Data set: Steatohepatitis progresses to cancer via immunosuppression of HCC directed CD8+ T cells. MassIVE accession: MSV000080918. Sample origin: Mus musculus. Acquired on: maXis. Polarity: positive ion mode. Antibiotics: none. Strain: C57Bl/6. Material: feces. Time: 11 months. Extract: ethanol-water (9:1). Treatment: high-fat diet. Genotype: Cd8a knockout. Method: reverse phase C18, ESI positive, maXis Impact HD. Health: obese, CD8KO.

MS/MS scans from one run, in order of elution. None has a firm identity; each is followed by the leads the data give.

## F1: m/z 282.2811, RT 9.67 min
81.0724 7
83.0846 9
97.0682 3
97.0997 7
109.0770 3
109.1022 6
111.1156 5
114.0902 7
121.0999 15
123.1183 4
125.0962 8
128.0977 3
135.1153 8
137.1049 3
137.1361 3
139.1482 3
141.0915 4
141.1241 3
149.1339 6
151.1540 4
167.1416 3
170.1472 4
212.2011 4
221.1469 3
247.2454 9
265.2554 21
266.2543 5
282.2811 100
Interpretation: A weak lead: FA 18:1 amide, C18H35NO, [M+H]+.

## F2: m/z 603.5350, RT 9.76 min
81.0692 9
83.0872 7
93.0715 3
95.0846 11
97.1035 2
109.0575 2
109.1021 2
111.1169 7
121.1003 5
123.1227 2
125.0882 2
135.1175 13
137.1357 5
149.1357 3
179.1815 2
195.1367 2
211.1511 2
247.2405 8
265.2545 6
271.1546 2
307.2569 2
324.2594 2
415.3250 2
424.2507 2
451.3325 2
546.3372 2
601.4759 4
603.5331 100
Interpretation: Tentative composition C39H71O4+.

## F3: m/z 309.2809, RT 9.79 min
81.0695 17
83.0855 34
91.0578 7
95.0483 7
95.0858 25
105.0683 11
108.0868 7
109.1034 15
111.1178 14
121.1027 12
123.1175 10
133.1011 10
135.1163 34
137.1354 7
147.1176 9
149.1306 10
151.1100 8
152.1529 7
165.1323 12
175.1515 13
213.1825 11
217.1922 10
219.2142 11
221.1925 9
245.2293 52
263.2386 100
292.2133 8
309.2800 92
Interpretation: A weak lead: FA 18:2 ethyl ester, C20H36O2, [M+H]+. (p = 0.51).
Peak assignments: 309.2800 = C20H37O2+ (precursor); 263.2386 = C18H31O+ loss of C2H6O; 245.2293 = C18H29+ loss of C2H8O2; 221.1925 = C15H25O+ loss of C5H12O; 147.1176 = C11H15+; 135.1163 = C10H15+; 133.1011 = C10H13+; 123.1175 = C9H15+; 121.1027 = C9H13+; 111.1178 = C8H15+; 95.0858 = C7H11+; 95.0483 = C6H7O+; 83.0855 = C6H11+; 81.0695 = C6H9+

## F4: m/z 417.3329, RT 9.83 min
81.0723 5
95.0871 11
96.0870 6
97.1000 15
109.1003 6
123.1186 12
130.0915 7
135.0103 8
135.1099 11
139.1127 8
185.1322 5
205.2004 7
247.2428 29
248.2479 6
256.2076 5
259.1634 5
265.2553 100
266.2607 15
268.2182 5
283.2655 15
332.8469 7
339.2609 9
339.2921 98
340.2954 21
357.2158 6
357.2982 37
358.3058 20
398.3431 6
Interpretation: Fragments with one fitting formula: 123.1186 C9H15+, 95.0871 C7H11+.

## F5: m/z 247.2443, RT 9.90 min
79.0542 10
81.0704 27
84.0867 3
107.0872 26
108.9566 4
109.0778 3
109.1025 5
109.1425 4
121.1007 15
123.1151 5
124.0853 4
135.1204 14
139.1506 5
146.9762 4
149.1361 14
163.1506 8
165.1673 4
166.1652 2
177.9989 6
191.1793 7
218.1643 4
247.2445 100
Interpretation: Tentative composition C18H31+. (p = 0.80).
Peak assignments: 247.2445 = C18H31+ (precursor); 191.1793 = C14H23+ loss of C4H8; 121.1007 = C9H13+; 109.1025 = C8H13+; 107.0872 = C8H11+; 81.0704 = C6H9+; 79.0542 = C6H7+

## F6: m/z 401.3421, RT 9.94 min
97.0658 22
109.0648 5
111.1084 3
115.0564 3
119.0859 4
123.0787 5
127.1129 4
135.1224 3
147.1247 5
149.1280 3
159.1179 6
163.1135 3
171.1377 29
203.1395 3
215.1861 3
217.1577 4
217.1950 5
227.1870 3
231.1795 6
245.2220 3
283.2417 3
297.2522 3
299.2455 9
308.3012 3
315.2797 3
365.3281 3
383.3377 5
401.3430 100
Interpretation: Tentative composition C27H45O2+. Likely class: Steroids and steroid derivatives. (p = 0.68).
Candidates for C27H44O2 [M+H]+, with the chance of each: alfacalcidol, C=C1C(=CC=C2CCCC3(C)C2CCC3C(C)CCCC(C)C)CC(O)CC1O, p=30%; something else, p=70%
Peak assignments: 401.3430 = C27H45O2+ (precursor); 283.2417 = C21H31+; 217.1950 = C16H25+; 171.1377 = C10H19O2+; 163.1135 = C11H15O+; 159.1179 = C12H15+; 127.1129 = C8H15O+; 119.0859 = C9H11+; 109.0648 = C7H9O+; 97.0658 = C6H9O+

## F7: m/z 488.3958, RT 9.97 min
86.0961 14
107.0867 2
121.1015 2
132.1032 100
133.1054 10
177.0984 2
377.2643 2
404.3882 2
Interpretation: Tentative composition C27H54NO6+. (p = 0.81).
Peak assignments: 132.1032 = C6H14NO2+; 86.0961 = C5H12N+

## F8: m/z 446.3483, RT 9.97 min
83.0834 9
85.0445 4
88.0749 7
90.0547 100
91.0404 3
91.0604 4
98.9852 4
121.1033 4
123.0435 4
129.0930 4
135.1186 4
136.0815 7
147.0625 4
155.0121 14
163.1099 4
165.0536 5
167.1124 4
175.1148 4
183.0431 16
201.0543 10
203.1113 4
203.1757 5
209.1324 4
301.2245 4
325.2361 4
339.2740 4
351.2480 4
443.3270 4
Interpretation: Tentative composition C24H48NO6+. This scan alone may not settle the call. (p = 0.68).
Candidates for C24H44O6 [M+NH4]+, with the chance of each: Stearolac, CCCCCCCCCCCCCCCCCC(=O)OC(C)C(=O)OC(C)C(=O)O, p=16%; Sorbitan monooleate, CCCCCCCCC=CCCCCCCCC(=O)OCC(O)C1OCC(O)C1O, p=6%; something else, p=78%
Peak assignments: 209.1324 = C16H17+; 135.1186 = C10H15+; 129.0930 = C7H13O2+; 123.0435 = C7H7O2+; 90.0547 = C3H8NO2+; 88.0749 = C4H10NO+

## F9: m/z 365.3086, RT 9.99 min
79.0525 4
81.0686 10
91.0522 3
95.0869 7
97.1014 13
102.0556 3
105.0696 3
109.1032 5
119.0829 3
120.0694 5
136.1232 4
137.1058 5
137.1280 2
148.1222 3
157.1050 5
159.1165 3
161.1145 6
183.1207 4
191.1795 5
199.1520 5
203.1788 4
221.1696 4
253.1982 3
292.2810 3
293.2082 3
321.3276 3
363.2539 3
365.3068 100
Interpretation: Tentative composition C23H41O3+.

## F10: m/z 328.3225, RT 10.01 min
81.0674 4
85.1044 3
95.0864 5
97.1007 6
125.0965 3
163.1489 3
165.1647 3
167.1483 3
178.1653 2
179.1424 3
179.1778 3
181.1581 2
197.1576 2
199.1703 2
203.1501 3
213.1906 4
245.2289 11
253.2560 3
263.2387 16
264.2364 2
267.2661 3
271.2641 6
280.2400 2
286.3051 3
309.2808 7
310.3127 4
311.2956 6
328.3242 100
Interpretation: Tentative composition C20H42NO2+.

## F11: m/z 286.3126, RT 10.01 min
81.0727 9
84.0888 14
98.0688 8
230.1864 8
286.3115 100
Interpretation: Tentative composition C18H40NO+. This scan alone may not settle the call.

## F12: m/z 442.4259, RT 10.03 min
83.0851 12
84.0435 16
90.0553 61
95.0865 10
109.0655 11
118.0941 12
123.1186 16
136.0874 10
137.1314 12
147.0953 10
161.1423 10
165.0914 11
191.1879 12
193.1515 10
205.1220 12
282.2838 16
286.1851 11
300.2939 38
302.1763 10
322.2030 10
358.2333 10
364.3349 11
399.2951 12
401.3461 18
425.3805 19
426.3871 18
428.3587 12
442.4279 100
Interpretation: Tentative composition C27H56NO3+. This scan alone may not settle the call.

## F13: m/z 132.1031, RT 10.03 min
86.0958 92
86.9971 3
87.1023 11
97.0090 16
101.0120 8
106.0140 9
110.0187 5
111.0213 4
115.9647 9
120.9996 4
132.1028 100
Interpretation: Tentatively Leucine, CC(C)CC(N)C(=O)O or a related isomer (C6H13NO2, [M+H]+). (p = 0.52).
Candidates for C6H13NO2 [M+H]+, with the chance of each: Leucine, CC(C)CC(N)C(=O)O, p=52%; Isoleucine, CCC(C)C(N)C(=O)O, p=7%; something else, p=41%
Peak assignments: 132.1028 = C6H14NO2+ (precursor); 86.0958 = C5H12N+ loss of CH2O2

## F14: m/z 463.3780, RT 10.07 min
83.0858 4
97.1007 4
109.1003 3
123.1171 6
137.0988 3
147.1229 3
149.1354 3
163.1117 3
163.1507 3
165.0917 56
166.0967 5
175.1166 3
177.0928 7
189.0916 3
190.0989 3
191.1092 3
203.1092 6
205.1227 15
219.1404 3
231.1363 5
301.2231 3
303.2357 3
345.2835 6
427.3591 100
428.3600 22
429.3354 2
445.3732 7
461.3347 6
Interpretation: Tentatively Cc1c(C)c2c(c(C)c1O)CCC(C)(CCCC(C)CCCC(C)(O)CCCC(C)(C)O)O2 or a related isomer (C29H50O4, [M+H]+). Likely class: Prenol lipids. (p = 0.51).
Candidates for C29H50O4 [M+H]+, with the chance of each: Cc1c(C)c2c(c(C)c1O)CCC(C)(CCCC(C)CCCC(C)(O)CCCC(C)(C)O)O2, p=37%; CC1=C(C)C(=O)C(CCC(C)(O)CCCC(C)CCCC(C)CCCC(C)(C)O)=C(C)C1=O, p=10%; Cc1c(C)c2c(c(C)c1O)CCC(C)(CCCC(C)CC(O)CC(C)CCCC(C)(C)O)O2, p=9%; Cc1c(C)c2c(c(C)c1O)CC(O)C(C)(CCCC(C)CCCC(C)CCCC(C)CO)O2 (in silico), p=4%; something else, p=40%
Peak assignments: 445.3732 = C29H49O3+ loss of H2O; 427.3591 = C29H47O2+ loss of 2 H2O; 345.2835 = C23H37O2+; 205.1227 = C13H17O2+; 203.1092 = C13H15O2+; 177.0928 = C11H13O2+; 165.0917 = C10H13O2+; 123.1171 = C9H15+; 97.1007 = C7H13+

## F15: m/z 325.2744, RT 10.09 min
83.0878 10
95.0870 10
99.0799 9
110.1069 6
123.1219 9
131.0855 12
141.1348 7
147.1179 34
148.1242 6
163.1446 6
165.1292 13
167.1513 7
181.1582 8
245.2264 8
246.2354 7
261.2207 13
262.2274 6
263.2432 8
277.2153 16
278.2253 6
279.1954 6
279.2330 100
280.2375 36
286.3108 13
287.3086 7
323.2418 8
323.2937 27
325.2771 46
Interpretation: Tentative composition C20H37O3+. (p = 0.87).
Peak assignments: 325.2771 = C20H37O3+ (precursor); 279.2330 = C18H31O2+ loss of C2H6O; 277.2153 = C18H29O2+ loss of C2H8O; 261.2207 = C18H29O+ loss of C2H8O2; 245.2264 = C18H29+ loss of C2H8O3; 181.1582 = C12H21O+; 165.1292 = C11H17O+; 147.1179 = C11H15+; 131.0855 = C10H11+; 99.0799 = C6H11O+; 95.0870 = C7H11+

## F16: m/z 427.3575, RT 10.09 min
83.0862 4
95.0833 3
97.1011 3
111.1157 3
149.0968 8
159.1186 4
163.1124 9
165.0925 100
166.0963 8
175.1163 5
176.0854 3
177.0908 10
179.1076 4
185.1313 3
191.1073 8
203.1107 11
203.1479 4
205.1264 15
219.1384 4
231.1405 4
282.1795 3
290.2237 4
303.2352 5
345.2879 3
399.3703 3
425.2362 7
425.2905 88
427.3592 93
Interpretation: Composition C29H47O2+; not identified further. This scan alone may not settle the call.

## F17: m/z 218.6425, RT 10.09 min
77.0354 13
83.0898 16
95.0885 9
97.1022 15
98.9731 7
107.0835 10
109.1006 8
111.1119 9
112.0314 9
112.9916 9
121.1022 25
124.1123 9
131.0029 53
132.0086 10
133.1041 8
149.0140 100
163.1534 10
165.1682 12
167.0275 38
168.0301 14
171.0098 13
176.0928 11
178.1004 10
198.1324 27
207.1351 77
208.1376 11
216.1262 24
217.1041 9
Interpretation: Unknown.

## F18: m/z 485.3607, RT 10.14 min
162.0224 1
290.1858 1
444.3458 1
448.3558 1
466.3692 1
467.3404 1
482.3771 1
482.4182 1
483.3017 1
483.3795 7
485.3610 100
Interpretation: Tentative composition C31H49O4+. This scan alone may not settle the call.

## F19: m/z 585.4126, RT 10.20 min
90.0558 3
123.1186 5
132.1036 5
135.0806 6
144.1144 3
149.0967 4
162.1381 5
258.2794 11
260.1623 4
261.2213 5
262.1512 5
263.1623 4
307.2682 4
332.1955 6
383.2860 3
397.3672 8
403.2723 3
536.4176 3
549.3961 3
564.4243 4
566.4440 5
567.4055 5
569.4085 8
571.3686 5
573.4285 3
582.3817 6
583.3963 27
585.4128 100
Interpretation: Losses from the precursor: H2O to 567.4055. Fragments with one fitting formula: 132.1036 C6H14NO2+, 123.1186 C9H15+, 90.0558 C3H8NO2+.
